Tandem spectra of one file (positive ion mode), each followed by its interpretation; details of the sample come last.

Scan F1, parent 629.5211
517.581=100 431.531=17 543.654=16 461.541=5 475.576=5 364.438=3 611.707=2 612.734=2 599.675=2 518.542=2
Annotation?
Likely inorganic or metal-containing ion. This scan alone may not settle the call. Observed at 37.3 min.

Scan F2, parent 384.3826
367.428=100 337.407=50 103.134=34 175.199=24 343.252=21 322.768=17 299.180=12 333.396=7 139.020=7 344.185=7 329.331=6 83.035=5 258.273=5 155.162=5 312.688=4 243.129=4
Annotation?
Ion formula probably C24H50NO2+. Some main peaks are unassigned, so the spectrum may be mixed. Observed at 37.3 min.

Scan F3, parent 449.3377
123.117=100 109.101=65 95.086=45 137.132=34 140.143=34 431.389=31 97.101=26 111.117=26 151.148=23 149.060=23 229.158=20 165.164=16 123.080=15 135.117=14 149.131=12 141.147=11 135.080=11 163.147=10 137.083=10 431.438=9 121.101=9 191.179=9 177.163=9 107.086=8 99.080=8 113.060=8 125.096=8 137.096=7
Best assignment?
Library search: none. Candidate ion formulas, none certain: C26H45N2O4+, score 0.35. Fragments with one fitting formula: 165.164 C12H21+, 151.148 C11H19+, 140.143 C9H18N+, 137.132 C10H17+, 135.117 C10H15+, 123.117 C9H15+, 121.101 C9H13+, 111.117 C8H15+, 109.101 C8H13+, 107.086 C8H11+, 97.101 C7H13+, 95.086 C7H11+. Observed at 37.3 min.

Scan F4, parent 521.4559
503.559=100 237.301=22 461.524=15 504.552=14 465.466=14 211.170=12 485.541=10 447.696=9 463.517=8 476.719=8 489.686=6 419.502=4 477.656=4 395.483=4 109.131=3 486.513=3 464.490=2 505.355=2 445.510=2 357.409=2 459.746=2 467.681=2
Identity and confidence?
Composition C33H61O4+; not identified further. This scan alone may not settle the call. Observed at 37.4 min.

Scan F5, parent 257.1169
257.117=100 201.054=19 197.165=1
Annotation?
Likely formula C16H16O3 ([M+H]+, ion C16H17O3+). Observed at 37.4 min.
Peak assignments: 201.054: C12H9O3+ loss of C4H8 | 257.117: C16H17O3+ (precursor)

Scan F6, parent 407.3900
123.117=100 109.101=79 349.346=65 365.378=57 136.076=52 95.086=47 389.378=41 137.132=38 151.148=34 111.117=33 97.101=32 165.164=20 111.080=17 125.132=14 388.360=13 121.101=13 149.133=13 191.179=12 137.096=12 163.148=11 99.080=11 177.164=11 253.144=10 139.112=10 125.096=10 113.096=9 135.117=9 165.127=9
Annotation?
Likely formula C27H50O2 ([M+H]+, ion C27H51O2+). Observed at 37.4 min.
Peak assignments: 95.086: C7H11+ | 97.101: C7H13+ | 99.080: C6H11O+ | 109.101: C8H13+ | 111.080: C7H11O+ | 111.117: C8H15+ | 113.096: C7H13O+ | 121.101: C9H13+ | 123.117: C9H15+ | 125.096: C8H13O+ | 125.132: C9H17+ | 135.117: C10H15+ | 137.096: C9H13O+ | 137.132: C10H17+ | 139.112: C9H15O+ | 149.133: C11H17+ | 151.148: C11H19+ | 163.148: C12H19+ | 165.127: C11H17O+ | 165.164: C12H21+ | 177.164: C13H21+ | 191.179: C14H23+ | 349.346: C24H45O+ loss of C3H6O | 365.378: C25H49O+ loss of C2H2O | 389.378: C27H49O+ loss of H2O

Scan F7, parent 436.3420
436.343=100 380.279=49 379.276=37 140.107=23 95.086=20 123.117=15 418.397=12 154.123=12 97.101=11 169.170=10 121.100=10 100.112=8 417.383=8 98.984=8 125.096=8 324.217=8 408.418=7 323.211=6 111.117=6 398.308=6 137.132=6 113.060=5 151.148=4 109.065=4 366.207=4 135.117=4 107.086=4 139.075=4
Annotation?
Ion formula probably C26H46NO4+. Observed at 37.4 min.
Peak assignments: 95.086: C7H11+ | 97.101: C7H13+ | 100.112: C6H14N+ | 107.086: C8H11+ | 109.065: C7H9O+ | 111.117: C8H15+ | 113.060: C6H9O2+ | 121.100: C9H13+ | 123.117: C9H15+ | 125.096: C8H13O+ | 135.117: C10H15+ | 137.132: C10H17+ | 139.075: C8H11O2+ | 140.107: C8H14NO+ | 151.148: C11H19+ | 154.123: C9H16NO+ | 323.211: C18H29NO4+• | 324.217: C18H30NO4+ | 380.279: C22H38NO4+ loss of C4H8 | 436.343: C26H46NO4+ (precursor)

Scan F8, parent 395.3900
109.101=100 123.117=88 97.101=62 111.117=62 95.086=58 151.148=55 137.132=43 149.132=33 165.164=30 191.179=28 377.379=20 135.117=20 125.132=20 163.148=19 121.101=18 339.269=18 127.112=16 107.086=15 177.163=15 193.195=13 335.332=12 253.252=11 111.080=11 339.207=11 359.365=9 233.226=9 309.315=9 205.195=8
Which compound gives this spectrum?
Likely formula C26H50O2 ([M+H]+, ion C26H51O2+). Observed at 37.5 min.
Peak assignments: 95.086: C7H11+ | 97.101: C7H13+ | 107.086: C8H11+ | 109.101: C8H13+ | 111.080: C7H11O+ | 111.117: C8H15+ | 121.101: C9H13+ | 123.117: C9H15+ | 125.132: C9H17+ | 127.112: C8H15O+ | 135.117: C10H15+ | 137.132: C10H17+ | 149.132: C11H17+ | 151.148: C11H19+ | 163.148: C12H19+ | 165.164: C12H21+ | 177.163: C13H21+ | 191.179: C14H23+ | 193.195: C14H25+ | 205.195: C15H25+ | 253.252: C17H33O+ | 309.315: C21H41O+ loss of C5H10O | 335.332: C23H43O+ loss of C3H8O | 359.365: C26H47+ loss of 2 H2O | 377.379: C26H49O+ loss of H2O

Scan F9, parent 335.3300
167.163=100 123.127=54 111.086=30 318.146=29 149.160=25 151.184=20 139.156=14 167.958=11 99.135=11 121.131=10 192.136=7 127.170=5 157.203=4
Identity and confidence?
Composition C23H43O+; not identified further. This scan alone may not settle the call. Some main peaks are unassigned, so the spectrum may be mixed. Observed at 37.7 min.

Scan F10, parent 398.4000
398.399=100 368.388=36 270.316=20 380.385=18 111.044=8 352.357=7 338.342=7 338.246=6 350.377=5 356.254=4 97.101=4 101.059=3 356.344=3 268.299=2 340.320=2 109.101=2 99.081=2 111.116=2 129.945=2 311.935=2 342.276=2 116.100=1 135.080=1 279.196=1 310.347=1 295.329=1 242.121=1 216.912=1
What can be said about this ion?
Likely formula C25H51NO2 ([M+H]+, ion C25H52NO2+). Observed at 37.7 min.
Peak assignments: 97.101: C7H13+ | 99.081: C6H11O+ | 101.059: C5H9O2+ | 109.101: C8H13+ | 111.116: C8H15+ | 268.299: C18H38N+ | 270.316: C18H40N+ | 338.342: C22H44NO+ loss of C3H8O | 340.320: C21H42NO2+ loss of C4H10 | 350.377: C24H48N+ loss of CH4O2 | 352.357: C23H46NO+ loss of C2H6O | 368.388: C24H50NO+ loss of CH2O | 398.399: C25H52NO2+ (precursor)

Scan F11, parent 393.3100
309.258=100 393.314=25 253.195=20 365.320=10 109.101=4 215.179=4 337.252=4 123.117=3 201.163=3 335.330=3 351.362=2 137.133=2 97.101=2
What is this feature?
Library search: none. Candidate ion formulas, none certain: C23H41N2O3+, score 0.17. Observed at 37.7 min.

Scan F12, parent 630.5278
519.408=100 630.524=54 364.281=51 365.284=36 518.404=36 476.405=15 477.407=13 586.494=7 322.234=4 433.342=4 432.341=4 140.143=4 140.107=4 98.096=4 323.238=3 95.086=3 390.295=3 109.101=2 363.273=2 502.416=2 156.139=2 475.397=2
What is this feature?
Likely inorganic or metal-containing ion. This scan alone may not settle the call. Observed at 37.8 min.

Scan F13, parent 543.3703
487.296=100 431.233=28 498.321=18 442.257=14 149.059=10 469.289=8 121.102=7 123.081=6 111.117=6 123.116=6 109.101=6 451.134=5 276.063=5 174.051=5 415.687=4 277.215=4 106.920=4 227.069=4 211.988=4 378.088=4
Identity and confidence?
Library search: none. Formula: undetermined. Fragments with one fitting formula: 121.102 C9H13+, 111.117 C8H15+, 109.101 C8H13+. Observed at 37.9 min.

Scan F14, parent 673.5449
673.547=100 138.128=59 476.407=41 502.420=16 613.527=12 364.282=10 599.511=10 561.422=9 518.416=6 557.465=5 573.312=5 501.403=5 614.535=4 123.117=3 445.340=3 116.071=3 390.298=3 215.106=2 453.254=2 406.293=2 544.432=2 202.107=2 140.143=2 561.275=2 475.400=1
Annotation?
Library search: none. Formula: undetermined. Precursor loses C2H4O2 to 613.527. Fragments with one fitting formula: 138.128 C9H16N+, 123.117 C9H15+, 116.071 C5H10NO2+. Observed at 38.0 min.

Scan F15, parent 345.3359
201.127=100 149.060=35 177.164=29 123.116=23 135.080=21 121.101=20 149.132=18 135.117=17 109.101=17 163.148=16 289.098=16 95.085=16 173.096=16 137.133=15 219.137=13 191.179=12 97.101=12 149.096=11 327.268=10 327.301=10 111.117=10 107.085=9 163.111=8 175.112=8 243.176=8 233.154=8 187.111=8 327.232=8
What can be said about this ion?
Ion formula probably C21H45O3+. This scan alone may not settle the call. Observed at 38.0 min.

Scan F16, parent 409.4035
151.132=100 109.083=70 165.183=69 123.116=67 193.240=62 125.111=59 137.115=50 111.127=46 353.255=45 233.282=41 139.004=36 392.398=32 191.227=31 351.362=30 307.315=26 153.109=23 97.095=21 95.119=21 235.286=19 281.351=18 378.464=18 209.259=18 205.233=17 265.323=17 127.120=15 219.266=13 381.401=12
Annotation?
Composition C27H53O2+; not identified further. This scan alone may not settle the call. Observed at 38.1 min.

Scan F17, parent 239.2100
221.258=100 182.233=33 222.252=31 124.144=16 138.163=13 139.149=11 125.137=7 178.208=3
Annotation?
Composition C14H27N2O+; not identified further. This scan alone may not settle the call. Some main peaks are unassigned, so the spectrum may be mixed. Observed at 38.2 min.

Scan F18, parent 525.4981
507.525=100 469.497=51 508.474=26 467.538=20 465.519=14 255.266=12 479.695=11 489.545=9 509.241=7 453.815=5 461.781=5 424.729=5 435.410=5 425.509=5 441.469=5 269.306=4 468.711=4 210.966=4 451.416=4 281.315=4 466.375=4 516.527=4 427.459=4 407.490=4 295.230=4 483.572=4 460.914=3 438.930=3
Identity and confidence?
Ion formula probably C32H65N2O3+. Observed at 38.3 min.

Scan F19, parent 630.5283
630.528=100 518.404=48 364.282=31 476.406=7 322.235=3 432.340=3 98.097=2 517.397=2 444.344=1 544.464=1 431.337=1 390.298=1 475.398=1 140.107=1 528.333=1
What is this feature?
Likely inorganic or metal-containing ion. This scan alone may not settle the call. Observed at 38.3 min.

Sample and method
Species: Homo sapiens
Instrument: LTQ Orbitrap Velos
Sample: method: lipidomics LC-MS/MS positive mode, HSS T3 column, LTQ Orbitrap Velos; time: 36 h; material: primary human airway epithelial cells; treatment: icMERS-CoV infection
Study: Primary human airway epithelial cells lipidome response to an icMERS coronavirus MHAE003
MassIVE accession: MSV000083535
